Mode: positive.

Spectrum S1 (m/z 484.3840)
Intense (30-100%): 89.060 [C4H9O2+] 133.086 [C6H13O3+] | Moderate (5-30%): 85.101 [C6H13+] 117.090 [C6H13O2+] 163.045 177.113 [C8H17O4+] 185.190 [C12H25O+] 229.216 [C14H29O2+] 273.241 311.022 327.200 [C14H31O8+] 340.789 387.953 397.685 398.303 455.521 467.358 [C24H51O8+ (loss of NH3)]
Which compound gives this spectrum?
[M+NH4]+ of C24H50O8; a weak lead is CCCCCCCCCCOCCOCCOCCOCCOCCOCCOCCO or something close to it. Likely class: Organooxygen compounds. (p = 0.64). It comes off at 10.4 min.
Chance of each structure for C24H50O8 [M+NH4]+: 64% CCCCCCCCCCOCCOCCOCCOCCOCCOCCOCCO | 36% not listed

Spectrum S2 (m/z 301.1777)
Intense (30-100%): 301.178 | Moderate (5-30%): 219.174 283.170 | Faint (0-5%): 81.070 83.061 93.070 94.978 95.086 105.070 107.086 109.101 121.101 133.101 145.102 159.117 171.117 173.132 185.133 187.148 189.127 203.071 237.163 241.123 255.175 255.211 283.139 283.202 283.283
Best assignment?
Fragments with one fitting formula: 173.132 C13H17+, 159.117 C12H15+, 145.102 C11H13+, 133.101 C10H13+, 121.101 C9H13+, 109.101 C8H13+, 107.086 C8H11+, 105.070 C8H9+, 95.086 C7H11+, 93.070 C7H9+, 83.061 C4H7N2+, 81.070 C6H9+. It comes off at 10.4 min.

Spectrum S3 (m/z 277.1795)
Intense (30-100%): 235.169 [C15H23O2+ (loss of C2H2O)] 277.180 [C17H25O3+ (precursor)] | Moderate (5-30%): 179.107 [C11H15O2+ (loss of C6H10O)]
What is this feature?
Likely formula C17H24O3 ([M+H]+, ion C17H25O3+). (p = 0.74). It comes off at 10.4 min.
Chance of each structure for C17H24O3 [M+H]+: 9% (3,6-ditert-butyl-2-formylphenyl) acetate, CC(=O)Oc1c(C(C)(C)C)ccc(C(C)(C)C)c1C=O | 4% (2,6-ditert-butyl-4-formylphenyl) acetate, CC(=O)Oc1c(C(C)(C)C)cc(C=O)cc1C(C)(C)C | 3% CC(=O)OC=C1C=C(C(C)(C)C)C(=O)C(C(C)(C)C)=C1 | 84% not listed

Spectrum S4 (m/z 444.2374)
Intense (30-100%): 199.073 208.024 [C9H6NO5+] 222.040 [C10H8NO5+] 426.227 [C25H32NO5+ (loss of H2O)] | Moderate (5-30%): 81.070 [C6H9+] 83.086 [C6H11+] 89.060 93.070 [C7H9+] 95.086 [C7H11+] 101.096 [C6H13O+] 107.085 [C8H11+] 109.101 [C8H13+] 119.085 [C9H11+] 121.101 [C9H13+] 133.102 [C10H13+] 135.117 [C10H15+] 149.132 [C11H17+] 163.149 [C12H19+] 191.179 [C14H23+] 194.045 [C9H8NO4+] 240.050 [C10H10NO6+] 299.161 302.102 [C16H16NO5+] 325.330 344.150 [C19H22NO5+] 366.205 [C20H30O6+•] 399.251 408.214
Identity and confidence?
Likely formula C25H33NO6 ([M+H]+, ion C25H34NO6+). (p = 0.74). It comes off at 10.5 min.

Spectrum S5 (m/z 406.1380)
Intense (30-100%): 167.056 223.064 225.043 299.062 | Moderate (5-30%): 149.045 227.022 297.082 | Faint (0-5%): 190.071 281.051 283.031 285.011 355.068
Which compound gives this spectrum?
Likely siloxane background ion. (p = 0.95). It comes off at 10.5 min.

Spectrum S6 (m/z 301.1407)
Intense (30-100%): 301.141 [C16H22NaO4+ (precursor)] | Faint (0-5%): 81.020 81.070 [C6H9+] 83.049 [C5H7O+] 95.086 [C7H11+] 106.861 109.101 [C8H13+] 131.086 [C10H11+] 145.101 [C11H13+] 159.117 [C12H15+] 161.097 [C11H13O+] 161.132 [C12H17+] 191.180 199.149 [C15H19+] 245.079 [C12H14NaO4+ (loss of C4H8)] 283.134 283.206
Annotation?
Ion formula probably C16H22NaO4+. (p = 0.81). It comes off at 10.6 min.
Chance of each structure for C16H22O4 [M+Na]+: 5% CC1=CC2CCCC(=O)C23OC2OC(C)(C)OC2C3C1 | 5% CC1=CCC2C3OC(C)(C)OC3OC23C(=O)CCCC13 | 90% not listed

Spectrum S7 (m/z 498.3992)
Intense (30-100%): 89.060 [C4H9O2+] 133.086 [C6H13O3+] | Moderate (5-30%): 85.101 [C6H13+] 171.014 [C3H7O8+] 177.112 [C8H17O4+] 243.232 [C15H31O2+] 327.201 [C14H31O8+] 481.375 [C25H53O8+ (loss of NH3)] | Faint (0-5%): 107.070 117.091 [C6H13O2+] 158.964 239.150 [C10H23O6+]
Which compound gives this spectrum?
[M+NH4]+ of C25H52O8; a weak lead is CCCCCCCCCCCOCCOCCOCCOCCOCCOCCOCCO or something close to it. Likely class: Organooxygen compounds. (p = 0.54). It comes off at 10.6 min.
Chance of each structure for C25H52O8 [M+NH4]+: 54% CCCCCCCCCCCOCCOCCOCCOCCOCCOCCOCCO | 46% not listed

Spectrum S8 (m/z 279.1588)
Intense (30-100%): 149.023 [C8H5O3+] 219.057
Best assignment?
Likely Dibutyl phthalate, CCCCOC(=O)c1ccccc1C(=O)OCCCC or a close isomer (C16H22O4, [M+H]+). Likely class: Benzene and substituted derivatives. (p = 0.80). It comes off at 10.7 min.
Chance of each structure for C16H22O4 [M+H]+: 80% Dibutyl phthalate, CCCCOC(=O)c1ccccc1C(=O)OCCCC | 6% Diisobutyl phthalate, CC(C)COC(=O)c1ccccc1C(=O)OCC(C)C | 14% not listed

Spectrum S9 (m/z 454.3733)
Intense (30-100%): 89.060 [C4H9O2+] 133.086 [C6H13O3+] | Moderate (5-30%): 85.101 [C6H13+] 97.101 [C7H13+] 177.112 [C8H17O4+] 243.232 [C15H31O2+] 283.176 413.266 437.347 [C23H49O7+ (loss of NH3)] | Faint (0-5%): 87.080 99.117 113.132 117.090 151.096 155.179 171.849 287.256
What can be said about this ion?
[M+NH4]+ of C23H48O7; a weak lead is CCCCCCCCCCCOCCOCCOCCOCCOCCOCCO or something close to it. Likely class: Organooxygen compounds. (p = 0.66). It comes off at 10.7 min.
Chance of each structure for C23H48O7 [M+NH4]+: 66% CCCCCCCCCCCOCCOCCOCCOCCOCCOCCO | 34% not listed

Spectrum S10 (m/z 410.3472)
Intense (30-100%): 89.060 133.086 393.320 [C21H45O6+ (loss of NH3)] | Moderate (5-30%): 85.101 [C6H13+] 151.097 [C6H15O4+] 177.112 239.149 [C10H23O6+] | Faint (0-5%): 99.117 195.122 243.232
Annotation?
[M+NH4]+ of C21H44O6; a weak lead is 2-[2-[2-[2-(2-undecoxyethoxy)ethoxy]ethoxy]ethoxy]ethanol, CCCCCCCCCCCOCCOCCOCCOCCOCCO or something close to it. Likely class: Organooxygen compounds. (p = 0.66). It comes off at 10.7 min.
Chance of each structure for C21H44O6 [M+NH4]+: 66% 2-[2-[2-[2-(2-undecoxyethoxy)ethoxy]ethoxy]ethoxy]ethanol, CCCCCCCCCCCOCCOCCOCCOCCOCCO | 5% CC(C)CCCCCCCCOCCOCCOCCOCCOCCO | 29% not listed

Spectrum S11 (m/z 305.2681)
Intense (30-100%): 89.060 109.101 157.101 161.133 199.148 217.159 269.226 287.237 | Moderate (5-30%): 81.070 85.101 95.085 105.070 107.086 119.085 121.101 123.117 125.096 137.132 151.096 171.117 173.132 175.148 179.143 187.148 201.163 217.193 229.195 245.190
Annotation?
Composition C17H37O4+; not identified further. It comes off at 10.7 min.

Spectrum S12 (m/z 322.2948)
Intense (30-100%): 89.060 151.096 [C6H15O4+] | Moderate (5-30%): 85.101 [C6H13+] 107.070 [C4H11O3+] 133.086 287.236 299.062 305.269 [C17H37O4+ (loss of NH3)] | Faint (0-5%): 81.070 95.085 [C7H11+] 168.990 185.889 195.970 269.228 270.133
Annotation?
[M+NH4]+ of C17H36O4; a weak lead is 2-[2-(2-undecoxyethoxy)ethoxy]ethanol, CCCCCCCCCCCOCCOCCOCCO or something close to it. Likely class: Organooxygen compounds. (p = 0.68). It comes off at 10.7 min.
Chance of each structure for C17H36O4 [M+NH4]+: 68% 2-[2-(2-undecoxyethoxy)ethoxy]ethanol, CCCCCCCCCCCOCCOCCOCCO | 7% 2-[2-[2-(9-methyldecoxy)ethoxy]ethoxy]ethanol, CC(C)CCCCCCCCOCCOCCOCCO | 25% not listed

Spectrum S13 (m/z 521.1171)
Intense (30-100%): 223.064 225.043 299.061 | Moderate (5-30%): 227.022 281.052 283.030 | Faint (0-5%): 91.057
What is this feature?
Likely siloxane background ion. (p = 0.95). It comes off at 10.7 min.

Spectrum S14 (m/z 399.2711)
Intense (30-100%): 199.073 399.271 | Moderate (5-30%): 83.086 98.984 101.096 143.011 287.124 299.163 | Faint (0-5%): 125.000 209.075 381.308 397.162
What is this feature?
Fragments with one fitting formula: 101.096 C6H13O+, 83.086 C6H11+. It comes off at 10.8 min.

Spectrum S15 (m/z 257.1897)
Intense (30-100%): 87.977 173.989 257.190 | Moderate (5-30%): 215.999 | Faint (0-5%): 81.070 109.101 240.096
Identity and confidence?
Composition C18H25O+; not identified further. A better scan would help confirm this. Some main peaks are unassigned, so the spectrum may be mixed. It comes off at 10.8 min.

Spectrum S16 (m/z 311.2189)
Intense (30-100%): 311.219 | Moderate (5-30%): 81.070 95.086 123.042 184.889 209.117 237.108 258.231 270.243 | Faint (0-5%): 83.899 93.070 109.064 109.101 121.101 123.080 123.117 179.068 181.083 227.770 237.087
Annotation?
Ion formula probably C16H32NaO4+. It comes off at 10.8 min.

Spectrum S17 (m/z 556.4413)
Intense (30-100%): 89.060 [C4H9O2+] 133.086 [C6H13O3+] 488.112 | Moderate (5-30%): 83.086 [C6H11+] 85.101 [C6H13+] 87.044 [C4H7O2+] 99.117 [C7H15+] 117.091 [C6H13O2+] 177.113 [C8H17O4+] 261.978 335.286 358.271 481.026 513.006 539.416 [C28H59O9+ (loss of NH3)]
Annotation?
[M+NH4]+ of C28H58O9; a weak lead is Octaethylene glycol monododecyl ether, CCCCCCCCCCCCOCCOCCOCCOCCOCCOCCOCCOCCO or something close to it. Likely class: Organooxygen compounds. (p = 0.55). It comes off at 10.9 min.
Chance of each structure for C28H58O9 [M+NH4]+: 55% Octaethylene glycol monododecyl ether, CCCCCCCCCCCCOCCOCCOCCOCCOCCOCCOCCOCCO | 45% not listed

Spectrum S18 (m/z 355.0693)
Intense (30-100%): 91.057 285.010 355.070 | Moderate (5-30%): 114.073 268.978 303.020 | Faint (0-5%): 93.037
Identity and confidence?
Likely siloxane background ion. (p = 0.95). It comes off at 10.9 min.

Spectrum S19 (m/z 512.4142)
Intense (30-100%): 89.060 [C4H9O2+] 133.086 [C6H13O3+] | Moderate (5-30%): 85.101 [C6H13+] 99.117 [C7H15+] 177.112 [C8H17O4+] 256.263 [C16H34NO+] 283.263 327.198 495.389 [C26H55O8+ (loss of NH3)] | Faint (0-5%): 84.015 186.238 213.222
What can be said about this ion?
[M+NH4]+ of C26H54O8; a weak lead is Dodecylheptaglycol, CCCCCCCCCCCCOCCOCCOCCOCCOCCOCCOCCO or something close to it. Likely class: Organooxygen compounds. (p = 0.68). It comes off at 10.9 min.
Chance of each structure for C26H54O8 [M+NH4]+: 68% Dodecylheptaglycol, CCCCCCCCCCCCOCCOCCOCCOCCOCCOCCOCCO | 32% not listed

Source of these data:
Source given for the study: environmental samples
Mass spectrometer: Q Exactive
Run details: material: dissolved organic matter from seawater (PPL extract); extract: solid phase extraction (PPL), methanol; setting: oxycline; method: C18 reverse phase, Q Exactive, positive ESI
Project: Lab ETNP 2017 and 2018
Keywords: DOM, marine metabolomes
